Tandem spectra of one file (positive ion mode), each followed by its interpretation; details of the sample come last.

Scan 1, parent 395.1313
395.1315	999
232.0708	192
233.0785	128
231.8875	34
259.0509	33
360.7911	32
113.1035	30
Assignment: Tentatively Syringin, COc1cc(C=CCO)cc(OC)c1OC1OC(CO)C(O)C(O)C1O or a related isomer (C17H24O9, [M+Na]+). Confidence 0.63. RT = 106 s.
Fragment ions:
232.0708 = C11H13NaO4+•
233.0785 = C11H14NaO4+ (C6H10O5 lost)
395.1315 = C17H24NaO9+ precursor
Structure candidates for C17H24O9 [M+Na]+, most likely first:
0.12 C=CCc1cc(OC)c(OC2OC(CO)C(O)C(O)C2O)c(OC)c1O (in silico)
0.09 Syringin, COc1cc(C=CCO)cc(OC)c1OC1OC(CO)C(O)C(O)C1O
0.79 not listed

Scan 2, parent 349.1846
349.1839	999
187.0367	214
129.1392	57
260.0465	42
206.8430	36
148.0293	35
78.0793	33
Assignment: [M+Na]+ of C14H30O8, probably heptaethylene glycol, OCCOCCOCCOCCOCCOCCOCCO. Another ion of the same compound would help confirm this. Confidence 0.83. RT = 111 s

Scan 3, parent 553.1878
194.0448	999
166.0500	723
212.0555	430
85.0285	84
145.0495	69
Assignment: Tentatively DIBOA dihexose, COc1ccc2c(c1)OC(OC1OC(CO)C(O)C(OC3OC(CO)C(O)C(O)C3O)C1O)C(=O)N2O or a related isomer (C21H29NO15, [M+NH4]+). Likely class: Benzoxazines. Confidence 0.53. RT = 112 s.
Fragment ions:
85.0285 = C4H5O2+
145.0495 = C6H9O4+
166.0500 = C8H8NO3+
194.0448 = C9H8NO4+
212.0555 = C9H10NO5+
Structure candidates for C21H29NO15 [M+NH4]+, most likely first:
0.26 DIBOA dihexose, COc1ccc2c(c1)OC(OC1OC(CO)C(O)C(OC3OC(CO)C(O)C(O)C3O)C1O)C(=O)N2O
0.13 COc1ccc2c(c1)OC(OC1OC(CO)C(O)C(O)C1O)C(=O)N2OC1OC(CO)C(O)C(O)C1O
0.05 COc1ccc2c(c1)OC(OC1OC(COC3OC(CO)C(O)C(O)C3O)C(O)C(O)C1O)C(=O)N2O (in silico)
0.03 COc1ccc2c(c1)OC(OC1OC(CO)C(OC3OC(CO)C(O)C(O)C3O)C(O)C1O)C(=O)N2O (in silico)
0.03 DIMBOA + O-Hex-Hex, COc1ccc2c(c1)OC(OC1OC(CO)C(O)C(O)C1OC1OC(CO)C(O)C(O)C1O)C(=O)N2O (in silico)
0.50 not listed

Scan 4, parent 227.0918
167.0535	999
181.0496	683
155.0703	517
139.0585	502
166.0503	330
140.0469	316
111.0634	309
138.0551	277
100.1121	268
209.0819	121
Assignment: The ion is C11H15O5+. This scan alone may not settle the call. Some main peaks are unassigned, so the spectrum may be mixed. RT = 113 s

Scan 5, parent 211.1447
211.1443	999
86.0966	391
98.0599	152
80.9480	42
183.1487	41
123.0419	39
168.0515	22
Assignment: Tentatively Cyclo(proline-leucine), CC(C)CC1NC(=O)C2CCCN2C1=O or a related isomer (C11H18N2O2, [M+H]+). Confidence 0.53. RT = 114 s.
Fragment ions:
86.0966 = C5H12N+ (C6H7NO2 lost)
98.0599 = C5H8NO+ (C6H11NO lost)
183.1487 = C10H19N2O+ (CO lost)
211.1443 = C11H19N2O2+ precursor
Structure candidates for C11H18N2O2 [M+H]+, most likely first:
0.43 Cyclo(proline-leucine), CC(C)CC1NC(=O)C2CCCN2C1=O
0.57 not listed

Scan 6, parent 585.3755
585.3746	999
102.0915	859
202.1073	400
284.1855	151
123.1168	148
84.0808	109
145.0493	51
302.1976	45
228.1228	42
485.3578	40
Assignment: Best ion formula, uncertain: C30H53N2O9+. Confidence 0.69. RT = 114 s.
Fragment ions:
84.0808 = C5H10N+
102.0915 = C5H12NO+
123.1168 = C9H15+
145.0493 = C6H9O4+
202.1073 = C9H16NO4+
228.1228 = C11H18NO4+
284.1855 = C15H26NO4+
302.1976 = C15H28NO5+
485.3578 = C26H49N2O6+ (C4H4O3 lost)
585.3746 = C30H53N2O9+ precursor
Structure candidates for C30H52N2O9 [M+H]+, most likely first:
0.10 CC1(C)CC(OC(=O)CCC(=O)OC2CC(C)(C)N(CCOC(=O)CCC(=O)O)C(C)(C)C2)CC(C)(C)N1CCO (in silico)
0.90 not listed

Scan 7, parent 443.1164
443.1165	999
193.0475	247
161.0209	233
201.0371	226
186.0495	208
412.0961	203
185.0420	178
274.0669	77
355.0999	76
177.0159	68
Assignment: C17H24NaO12+; most likely C17H24O12 as [M+Na]+. No structure assigned. Confidence 0.78. RT = 115 s.
Fragment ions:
161.0209 = C7H6NaO3+
177.0159 = C7H6NaO4+
185.0420 = C6H10NaO5+
193.0475 = C8H10NaO4+
201.0371 = C6H10NaO6+
355.0999 = C14H20NaO9+ (C3H4O3 lost)
412.0961 = C16H21NaO11+•
443.1165 = C17H24NaO12+ precursor

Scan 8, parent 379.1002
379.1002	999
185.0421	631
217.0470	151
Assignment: [M+Na]+ of C16H20O9; probably Feruloyl Hexoside, COc1cc(C=CC(=O)OC2OC(CO)C(O)C(O)C2O)ccc1O or a near isomer. Confidence 0.81. RT = 117 s.
Fragment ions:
185.0421 = C6H10NaO5+ (C10H10O4 lost)
217.0470 = C10H10NaO4+ (C6H10O5 lost)
379.1002 = C16H20NaO9+ precursor
Structure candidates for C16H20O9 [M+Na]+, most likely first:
0.27 Feruloyl Hexoside, COc1cc(C=CC(=O)OC2OC(CO)C(O)C(O)C2O)ccc1O
0.21 COc1cc(C=CC(=O)O)ccc1OC1OC(CO)C(O)C(O)C1O
0.03 COc1ccc(C=CC(=O)OC2OC(CO)C(O)C(O)C2O)cc1O
0.49 not listed

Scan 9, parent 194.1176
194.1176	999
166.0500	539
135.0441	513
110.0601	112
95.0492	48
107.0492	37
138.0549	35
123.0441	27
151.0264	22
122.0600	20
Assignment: The ion is C11H16NO2+. Confidence 0.97. RT = 117 s.
Fragment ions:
95.0492 = C6H7O+ (C5H9NO lost)
107.0492 = C7H7O+ (C4H9NO lost)
110.0601 = C6H8NO+ (C5H8O lost)
123.0441 = C7H7O2+ (C4H9N lost)
135.0441 = C8H7O2+ (C3H9N lost)
138.0549 = C7H8NO2+ (C4H8 lost)
194.1176 = C11H16NO2+ precursor

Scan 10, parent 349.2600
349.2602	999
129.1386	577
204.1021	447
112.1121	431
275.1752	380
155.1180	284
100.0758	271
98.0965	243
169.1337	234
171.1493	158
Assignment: Best ion formula, uncertain: C19H33N4O2+. Confidence 0.61. RT = 118 s.
Fragment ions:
98.0965 = C6H12N+
100.0758 = C5H10NO+
112.1121 = C7H14N+
129.1386 = C7H17N2+
155.1180 = C8H15N2O+ (C11H18N2O lost)
169.1337 = C9H17N2O+ (C10H16N2O lost)
171.1493 = C9H19N2O+ (C10H14N2O lost)
204.1021 = C12H14NO2+ (C7H19N3 lost)
275.1752 = C16H23N2O2+ (C3H10N2 lost)
349.2602 = C19H33N4O2+ precursor
Structure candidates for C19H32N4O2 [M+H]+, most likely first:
0.09 8-(4-hydroxyphenyl)-1,5,9,13-tetrazacycloheptadecan-6-one, OC1=NCCCNCCCCNCCCNC(c2ccc(O)cc2)C1 (in silico)
0.04 8-(3-hydroxyphenyl)-1,5,9,13-tetrazacycloheptadecan-6-one, O=C1CC(c2cccc(O)c2)NCCCNCCCCNCCCN1
0.03 NCCCNCCCCNCCCNC(=O)C=Cc1ccc(O)cc1 (in silico)
0.84 not listed

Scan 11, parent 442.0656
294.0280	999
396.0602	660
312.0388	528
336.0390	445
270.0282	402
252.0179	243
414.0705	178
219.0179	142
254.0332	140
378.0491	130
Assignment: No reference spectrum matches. Candidate ion formulas, none certain: C14H20NO13S+ 0.25. Precursor loses CO to 414.0705, CH2O2 to 396.0602, CH2O2 + H2O to 378.0491. RT = 119 s

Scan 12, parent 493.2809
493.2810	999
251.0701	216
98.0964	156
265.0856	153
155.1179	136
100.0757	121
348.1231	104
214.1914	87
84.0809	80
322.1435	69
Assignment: Tentatively O=C1C2c3cc(ccc3OC2c2ccc(O)cc2)C2CC(O)=NCCCN1CCCCNCCCN2 or a related isomer (C28H36N4O4, [M+H]+). Confidence 0.50. RT = 119 s.
Fragment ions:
84.0809 = C5H10N+
98.0964 = C6H12N+
100.0757 = C5H10NO+
155.1179 = C8H15N2O+
214.1914 = C11H24N3O+
251.0701 = C16H11O3+
265.0856 = C17H13O3+
322.1435 = C20H20NO3+ (C8H17N3O lost)
348.1231 = C21H18NO4+ (C7H19N3 lost)
493.2810 = C28H37N4O4+ precursor
Structure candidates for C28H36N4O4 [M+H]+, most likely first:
0.28 O=C1C2c3cc(ccc3OC2c2ccc(O)cc2)C2CC(O)=NCCCN1CCCCNCCCN2
0.17 O=C1CC2NCCCNCCCCN(CCCN1)C(=O)C=Cc1ccc(O)c(c1)Oc1ccc2cc1
0.05 O=C1CC2NCCCCNCCCN(CCCN1)C(=O)C1c3cc2ccc3OC1c1ccc(O)cc1
0.04 O=C1CC2NCCCNCCCCN(CCCN1)C(=O)C1c3c(cccc32)OC1c1ccc(O)cc1
0.46 not listed

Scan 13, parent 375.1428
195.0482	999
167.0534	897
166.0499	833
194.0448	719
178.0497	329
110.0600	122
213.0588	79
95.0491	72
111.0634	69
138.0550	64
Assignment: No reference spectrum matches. No formula scored well. Small ions: 138.0550 C7H8NO2+, 110.0600 C6H8NO+, 95.0491 C6H7O+. RT = 120 s

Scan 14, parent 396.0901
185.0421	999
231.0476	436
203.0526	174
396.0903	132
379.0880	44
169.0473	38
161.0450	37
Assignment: [M+Na]+ of C15H19NO10; probably DIMBOA + O-Hex, COc1ccc2c(c1)OC(OC1OC(CO)C(O)C(O)C1O)C(=O)N2O or a near isomer. Confidence 0.86. RT = 121 s.
Fragment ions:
185.0421 = C6H10NaO5+
203.0526 = C6H12NaO6+ (C9H7NO4 lost)
231.0476 = C7H12NaO7+ (C8H7NO3 lost)
396.0903 = C15H19NNaO10+ precursor
Structure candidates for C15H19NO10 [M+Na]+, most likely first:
0.86 DIMBOA + O-Hex, COc1ccc2c(c1)OC(OC1OC(CO)C(O)C(O)C1O)C(=O)N2O
0.14 not listed

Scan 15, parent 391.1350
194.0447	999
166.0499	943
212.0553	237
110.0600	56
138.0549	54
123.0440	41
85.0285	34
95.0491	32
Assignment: [M+NH4]+ of C15H19NO10; probably DIMBOA + O-Hex, COc1ccc2c(c1)OC(OC1OC(CO)C(O)C(O)C1O)C(=O)N2O or a near isomer. Confidence 0.90. RT = 121 s.
Fragment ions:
110.0600 = C6H8NO+
123.0440 = C7H7O2+
138.0549 = C7H8NO2+
166.0499 = C8H8NO3+
194.0447 = C9H8NO4+ (C6H15NO6 lost)
212.0553 = C9H10NO5+ (C6H13NO5 lost)
Structure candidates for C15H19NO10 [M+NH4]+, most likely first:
0.90 DIMBOA + O-Hex, COc1ccc2c(c1)OC(OC1OC(CO)C(O)C(O)C1O)C(=O)N2O
0.10 not listed

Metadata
Organism or sample type: Zea mays, Bacillus subtilis
Instrument: Q-Exactive
Preparation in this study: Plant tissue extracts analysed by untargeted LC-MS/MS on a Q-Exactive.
This injection: material: root; time: time point T4
Title: Corn Time Laps II
